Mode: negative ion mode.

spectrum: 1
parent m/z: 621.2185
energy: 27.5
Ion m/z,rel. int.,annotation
59.0138,1.000,C2H3O2-
61.9884,0.054,
71.0139,0.067,C3H3O2-
75.0087,0.255,C2H3O3-
85.0294,0.047,C4H5O2-
89.0245,0.027,
99.0450,0.032,
101.0243,0.053,C4H5O3-
113.0247,0.066,C5H5O3-
119.0500,0.028,
123.0452,0.022,
161.0452,0.040,C6H9O5-
161.1337,0.068,C12H17-
163.0403,0.030,
205.1232,0.240,C13H17O2-
221.0663,0.030,
223.1338,0.088,C13H19O3-
249.1131,0.258,C14H17O4-
267.1234,0.036,
291.1233,0.035,
309.1340,0.195,
411.1657,0.028,
ID: C30H37O14-; most likely C30H38O14 as [M-H]-. No structure assigned. Confidence 0.72.

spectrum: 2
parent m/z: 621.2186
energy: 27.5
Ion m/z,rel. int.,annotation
59.0138,1.000,C2H3O2-
71.0138,0.068,C3H3O2-
85.0296,0.022,
101.0245,0.044,C4H5O3-
113.0244,0.040,C5H5O3-
123.0452,0.021,
161.0457,0.063,C6H9O5-
161.1336,0.141,C12H17-
187.1128,0.031,
205.1233,0.233,C13H17O2-
221.0664,0.123,C8H13O7-
223.1339,0.156,C13H19O3-
249.1132,0.063,C14H17O4-
267.1235,0.334,
268.1273,0.022,
309.1341,0.256,
353.1029,0.029,
577.2275,0.082,
ID: C30H37O14-; most likely C30H38O14 as [M-H]-. No structure assigned. Confidence 0.72.

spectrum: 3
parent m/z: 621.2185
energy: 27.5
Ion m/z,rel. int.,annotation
57.0345,0.020,
59.0138,0.174,C2H3O2-
61.9882,0.059,
71.0138,0.058,C3H3O2-
85.0296,0.024,
93.0345,0.033,
99.0816,0.109,C6H11O-
101.0243,0.031,
109.0296,0.035,
127.0766,0.193,C7H11O2-
129.0558,0.379,C6H9O3-
137.0244,1.000,C7H5O3-
138.0279,0.033,
153.0560,0.029,
171.0664,0.039,
189.0768,0.824,C8H13O5-
267.1224,0.034,
345.1902,0.025,
363.2025,0.026,
ID: Tentative composition C30H37O14-. Confidence 0.59.

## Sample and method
Source given for the study: Bletilla striata
Acquired on: Q Exactive
Study: Reference metabolome of Bletilla striata, several tissues, redundant spectra removed
